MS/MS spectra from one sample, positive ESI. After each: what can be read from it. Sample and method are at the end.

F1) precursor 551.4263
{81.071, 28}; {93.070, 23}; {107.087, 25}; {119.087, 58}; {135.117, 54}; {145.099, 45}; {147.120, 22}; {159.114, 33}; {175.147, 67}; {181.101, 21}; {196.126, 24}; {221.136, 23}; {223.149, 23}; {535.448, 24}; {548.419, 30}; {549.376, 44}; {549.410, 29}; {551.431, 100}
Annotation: Composition C40H55O+; not identified further. A better scan would help confirm this. Observed at 8.2 min.

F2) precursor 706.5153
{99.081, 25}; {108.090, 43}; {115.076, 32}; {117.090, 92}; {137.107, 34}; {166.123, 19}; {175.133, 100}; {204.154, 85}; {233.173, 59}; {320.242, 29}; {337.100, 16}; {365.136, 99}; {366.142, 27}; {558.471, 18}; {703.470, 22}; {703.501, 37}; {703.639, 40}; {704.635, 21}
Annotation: By mass alone: 166.123 C10H16NO+, 137.107 C8H13N2+, 117.090 C6H13O2+. Formula: undetermined. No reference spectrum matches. Observed at 8.2 min.

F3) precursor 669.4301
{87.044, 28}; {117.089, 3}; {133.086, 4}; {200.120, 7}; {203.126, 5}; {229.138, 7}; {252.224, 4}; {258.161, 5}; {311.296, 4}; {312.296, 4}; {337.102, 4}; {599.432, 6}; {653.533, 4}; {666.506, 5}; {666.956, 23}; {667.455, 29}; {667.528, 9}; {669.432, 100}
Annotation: By mass alone: 133.086 C6H13O3+, 87.044 C4H7O2+. Formula: undetermined. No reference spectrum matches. Observed at 8.3 min.

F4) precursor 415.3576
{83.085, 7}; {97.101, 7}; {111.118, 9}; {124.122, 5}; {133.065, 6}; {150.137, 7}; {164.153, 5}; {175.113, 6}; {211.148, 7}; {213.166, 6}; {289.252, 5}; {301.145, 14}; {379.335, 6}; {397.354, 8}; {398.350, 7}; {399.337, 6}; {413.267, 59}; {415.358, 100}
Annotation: Losses from the precursor: 2 H2O to 379.335. Composition C28H47O2+; not identified further. A better scan would help confirm this. Observed at 8.3 min.

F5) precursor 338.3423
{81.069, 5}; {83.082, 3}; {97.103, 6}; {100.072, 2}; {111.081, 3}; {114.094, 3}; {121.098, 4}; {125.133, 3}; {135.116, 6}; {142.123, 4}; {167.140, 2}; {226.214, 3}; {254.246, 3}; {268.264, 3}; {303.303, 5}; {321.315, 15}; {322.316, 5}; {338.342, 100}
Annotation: Losses from the precursor: NH3 to 321.315. Fragments: 321.315 C22H41O+, 303.303 C22H39+, 142.123 C8H16NO+, 135.116 C10H15+, 81.069 C6H9+. Lipid FA 22:1 amide (C22H43NO, [M+H]+); chains and positions are not fixed. Observed at 8.3 min.

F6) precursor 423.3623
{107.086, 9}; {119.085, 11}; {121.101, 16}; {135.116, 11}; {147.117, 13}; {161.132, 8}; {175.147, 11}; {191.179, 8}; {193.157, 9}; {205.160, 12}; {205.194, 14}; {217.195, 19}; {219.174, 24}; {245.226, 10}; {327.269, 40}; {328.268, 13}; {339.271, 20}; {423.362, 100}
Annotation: Main product ions: 219.174 C15H23O+, 217.195 C16H25+, 121.101 C9H13+. C30H47O+; most likely C30H46O as [M+H]+. No structure assigned. Estimated probability 0.84. Observed at 8.3 min.

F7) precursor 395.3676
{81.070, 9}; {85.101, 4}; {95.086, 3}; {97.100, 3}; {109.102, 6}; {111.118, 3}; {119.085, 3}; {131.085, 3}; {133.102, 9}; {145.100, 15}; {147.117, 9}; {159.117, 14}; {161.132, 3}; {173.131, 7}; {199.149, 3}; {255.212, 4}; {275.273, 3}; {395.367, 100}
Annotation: Assigned ions: 159.117 C12H15+, 147.117 C11H15+, 145.100 C11H13+, 81.070 C6H9+. Best ion formula, uncertain: C29H47+. Estimated probability 0.88. Observed at 8.3 min.
Structure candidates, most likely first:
19% Ikshusterol, CCC(CCC(C)C1CCC2C3C(O)C=C4CC(O)CCC4(C)C3CCC12C)C(C)C as [M+H-2H2O]+
4% Stigmast-4-ene-3,6-diol, CCC(CCC(C)C1CCC2C3CC(O)C4=CC(O)CCC4(C)C3CCC12C)C(C)C as [M+H-2H2O]+
4% CCC(CCC(C)C1CCC2C3C=CC4=CC=CCC4(C)C3CCC12C)C(C)C as [M+H]+
73% not listed

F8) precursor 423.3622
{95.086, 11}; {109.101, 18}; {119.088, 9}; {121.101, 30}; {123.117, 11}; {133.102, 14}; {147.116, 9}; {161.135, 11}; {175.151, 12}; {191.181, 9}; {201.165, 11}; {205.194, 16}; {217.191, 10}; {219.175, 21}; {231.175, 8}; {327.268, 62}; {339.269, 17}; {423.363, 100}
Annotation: Fragment formulas: 327.268 C23H35O+, 219.175 C15H23O+, 205.194 C15H25+, 121.101 C9H13+, 109.101 C8H13+, 95.086 C7H11+. C30H47O+; most likely C30H46O as [M+H]+. No structure assigned. Estimated probability 0.82. Observed at 8.3 min.

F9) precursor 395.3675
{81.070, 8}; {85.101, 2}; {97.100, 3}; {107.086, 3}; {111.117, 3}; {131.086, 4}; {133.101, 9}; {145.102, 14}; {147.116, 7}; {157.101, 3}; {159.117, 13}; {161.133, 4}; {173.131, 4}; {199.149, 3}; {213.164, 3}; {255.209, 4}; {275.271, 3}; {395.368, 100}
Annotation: Main product ions: 159.117 C12H15+, 145.102 C11H13+, 133.101 C10H13+. Best ion formula, uncertain: C29H47+. Likely class: Steroids and steroid derivatives. Estimated probability 0.88. Observed at 8.4 min.
Structure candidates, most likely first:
19% Ikshusterol, CCC(CCC(C)C1CCC2C3C(O)C=C4CC(O)CCC4(C)C3CCC12C)C(C)C as [M+H-2H2O]+
4% Stigmast-4-ene-3,6-diol, CCC(CCC(C)C1CCC2C3CC(O)C4=CC(O)CCC4(C)C3CCC12C)C(C)C as [M+H-2H2O]+
4% CCC(CCC(C)C1CCC2C3C=CC4=CC=CCC4(C)C3CCC12C)C(C)C as [M+H]+
73% not listed

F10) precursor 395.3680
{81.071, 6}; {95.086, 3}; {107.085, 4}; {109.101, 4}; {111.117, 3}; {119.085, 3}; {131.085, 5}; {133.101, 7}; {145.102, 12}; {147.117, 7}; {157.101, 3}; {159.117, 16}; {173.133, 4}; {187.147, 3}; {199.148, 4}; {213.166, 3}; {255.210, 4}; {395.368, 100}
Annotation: Main product ions: 159.117 C12H15+, 147.117 C11H15+, 145.102 C11H13+, 133.101 C10H13+, 131.085 C10H11+, 81.071 C6H9+. Best ion formula, uncertain: C29H47+. Likely class: Steroids and steroid derivatives. Estimated probability 0.88. Observed at 8.4 min.
Structure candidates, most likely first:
19% Ikshusterol, CCC(CCC(C)C1CCC2C3C(O)C=C4CC(O)CCC4(C)C3CCC12C)C(C)C as [M+H-2H2O]+
4% Stigmast-4-ene-3,6-diol, CCC(CCC(C)C1CCC2C3CC(O)C4=CC(O)CCC4(C)C3CCC12C)C(C)C as [M+H-2H2O]+
4% CCC(CCC(C)C1CCC2C3C=CC4=CC=CCC4(C)C3CCC12C)C(C)C as [M+H]+
73% not listed

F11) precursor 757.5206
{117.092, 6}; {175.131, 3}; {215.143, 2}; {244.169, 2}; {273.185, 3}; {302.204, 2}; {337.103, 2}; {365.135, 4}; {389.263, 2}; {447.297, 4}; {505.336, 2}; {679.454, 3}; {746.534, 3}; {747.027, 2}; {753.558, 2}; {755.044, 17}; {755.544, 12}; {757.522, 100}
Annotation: Best ion formula, uncertain: C41H75NO9P+. The selected precursor is its M+1 isotope peak. Observed at 8.4 min.

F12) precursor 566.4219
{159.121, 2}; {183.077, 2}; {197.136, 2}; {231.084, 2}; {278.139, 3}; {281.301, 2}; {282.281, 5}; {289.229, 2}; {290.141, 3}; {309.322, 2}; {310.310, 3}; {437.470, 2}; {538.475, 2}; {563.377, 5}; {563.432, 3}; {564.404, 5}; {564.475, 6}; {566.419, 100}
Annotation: Best ion formula, uncertain: C36H56NO4+. A better scan would help confirm this. Observed at 8.4 min.

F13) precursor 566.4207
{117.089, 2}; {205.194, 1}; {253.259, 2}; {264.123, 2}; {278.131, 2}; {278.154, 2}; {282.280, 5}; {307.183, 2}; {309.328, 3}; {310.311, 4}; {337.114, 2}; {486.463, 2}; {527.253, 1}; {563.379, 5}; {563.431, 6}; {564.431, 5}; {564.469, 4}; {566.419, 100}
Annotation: Best ion formula, uncertain: C36H56NO4+. A better scan would help confirm this. Observed at 8.4 min.

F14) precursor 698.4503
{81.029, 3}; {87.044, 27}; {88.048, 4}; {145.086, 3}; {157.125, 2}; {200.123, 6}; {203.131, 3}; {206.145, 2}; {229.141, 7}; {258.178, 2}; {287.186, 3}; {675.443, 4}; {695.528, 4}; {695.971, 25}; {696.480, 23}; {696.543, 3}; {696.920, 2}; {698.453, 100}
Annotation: By mass alone: 145.086 C7H13O3+, 87.044 C4H7O2+. Formula: undetermined. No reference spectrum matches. Observed at 8.4 min.

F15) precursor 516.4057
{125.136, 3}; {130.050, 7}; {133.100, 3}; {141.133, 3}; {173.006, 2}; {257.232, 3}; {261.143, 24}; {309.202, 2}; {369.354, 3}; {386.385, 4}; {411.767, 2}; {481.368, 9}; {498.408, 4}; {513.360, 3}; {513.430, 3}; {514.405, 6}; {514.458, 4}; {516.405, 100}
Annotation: Losses from the precursor: H2O + NH3 to 481.368. By mass alone: 130.050 C5H8NO3+. Formula: undetermined. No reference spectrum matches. Observed at 8.5 min.

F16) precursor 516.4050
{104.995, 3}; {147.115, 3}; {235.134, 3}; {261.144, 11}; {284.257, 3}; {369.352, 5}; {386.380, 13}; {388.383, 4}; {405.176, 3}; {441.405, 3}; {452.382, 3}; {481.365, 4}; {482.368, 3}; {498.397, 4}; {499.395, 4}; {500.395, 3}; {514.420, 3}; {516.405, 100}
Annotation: Main product ions: 481.365 C32H49O3+, 369.352 C27H45+, 284.257 C17H34NO2+. Best ion formula, uncertain: C32H54NO4+. Observed at 8.5 min.

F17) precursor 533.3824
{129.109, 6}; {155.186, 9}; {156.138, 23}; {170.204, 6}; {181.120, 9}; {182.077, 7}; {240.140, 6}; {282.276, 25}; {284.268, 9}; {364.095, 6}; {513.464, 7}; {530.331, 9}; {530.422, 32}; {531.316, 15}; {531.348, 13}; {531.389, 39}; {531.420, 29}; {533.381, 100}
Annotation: By mass alone: 156.138 C9H18NO+. Formula: undetermined. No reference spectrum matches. Observed at 8.5 min.

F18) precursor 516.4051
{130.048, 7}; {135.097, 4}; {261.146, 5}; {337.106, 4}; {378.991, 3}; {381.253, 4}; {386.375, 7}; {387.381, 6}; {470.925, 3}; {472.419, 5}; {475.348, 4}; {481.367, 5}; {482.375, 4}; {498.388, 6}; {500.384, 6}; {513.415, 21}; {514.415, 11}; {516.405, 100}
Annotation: Losses from the precursor: H2O + NH3 to 481.367. Best ion formula, uncertain: C32H54NO4+. Observed at 8.5 min.

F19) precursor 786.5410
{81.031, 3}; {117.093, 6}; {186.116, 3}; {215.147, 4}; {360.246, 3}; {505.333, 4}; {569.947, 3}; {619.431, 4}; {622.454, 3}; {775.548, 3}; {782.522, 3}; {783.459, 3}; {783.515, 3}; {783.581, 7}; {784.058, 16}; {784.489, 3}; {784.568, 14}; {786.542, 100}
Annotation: Best ion formula, uncertain: C46H77NO7P+. A better scan would help confirm this. Observed at 8.5 min.

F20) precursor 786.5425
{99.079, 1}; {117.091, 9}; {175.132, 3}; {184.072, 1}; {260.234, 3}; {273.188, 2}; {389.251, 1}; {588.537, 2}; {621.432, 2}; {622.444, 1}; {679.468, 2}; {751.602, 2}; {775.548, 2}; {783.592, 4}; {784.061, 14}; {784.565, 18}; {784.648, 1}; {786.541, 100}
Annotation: Best ion formula, uncertain: C46H77NO7P+. A better scan would help confirm this. Observed at 8.5 min.

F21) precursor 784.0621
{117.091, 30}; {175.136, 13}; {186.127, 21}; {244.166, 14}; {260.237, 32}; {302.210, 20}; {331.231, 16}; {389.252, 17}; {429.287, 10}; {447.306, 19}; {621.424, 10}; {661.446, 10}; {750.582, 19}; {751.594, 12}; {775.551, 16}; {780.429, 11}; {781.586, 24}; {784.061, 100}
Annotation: By mass alone: 117.091 C6H13O2+. Formula: undetermined. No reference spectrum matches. Observed at 8.5 min.

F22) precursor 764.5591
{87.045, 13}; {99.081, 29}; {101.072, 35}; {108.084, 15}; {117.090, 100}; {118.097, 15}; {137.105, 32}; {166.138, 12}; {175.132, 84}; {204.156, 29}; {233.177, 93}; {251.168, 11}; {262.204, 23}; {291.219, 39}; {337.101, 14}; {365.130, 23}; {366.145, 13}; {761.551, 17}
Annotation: A weak lead: PC O-36:6, C44H78NO7P, [M+H]+. A better scan would help confirm this. Estimated probability 0.69. Observed at 8.5 min.

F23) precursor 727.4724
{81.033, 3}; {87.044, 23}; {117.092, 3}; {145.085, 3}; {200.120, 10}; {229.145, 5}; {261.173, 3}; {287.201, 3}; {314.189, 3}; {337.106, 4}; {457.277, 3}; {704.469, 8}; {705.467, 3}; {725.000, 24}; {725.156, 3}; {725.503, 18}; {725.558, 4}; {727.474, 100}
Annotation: By mass alone: 87.044 C4H7O2+. Formula: undetermined. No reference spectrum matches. Observed at 8.6 min.

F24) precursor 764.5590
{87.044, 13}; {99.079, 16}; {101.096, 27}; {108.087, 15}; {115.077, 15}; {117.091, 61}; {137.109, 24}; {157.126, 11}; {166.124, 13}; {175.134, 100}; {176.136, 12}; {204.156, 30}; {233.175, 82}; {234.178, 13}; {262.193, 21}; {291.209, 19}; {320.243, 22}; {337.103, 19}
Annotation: Best ion formula, uncertain: C44H79NO7P+. A better scan would help confirm this. Observed at 8.6 min.

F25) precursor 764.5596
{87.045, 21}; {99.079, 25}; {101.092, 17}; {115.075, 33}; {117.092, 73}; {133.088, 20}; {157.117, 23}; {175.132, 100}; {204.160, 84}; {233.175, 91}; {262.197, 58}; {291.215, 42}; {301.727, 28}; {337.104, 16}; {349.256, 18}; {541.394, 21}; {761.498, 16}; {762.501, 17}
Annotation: A weak lead: PC O-36:6, C44H78NO7P, [M+H]+. A better scan would help confirm this. Estimated probability 0.69. Observed at 8.6 min.

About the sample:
Species: Homo sapiens
Mass spectrometer: maXis
Material: feces
Project: Danone fermentation study
Keywords: fecal, fermentation, fermented foods
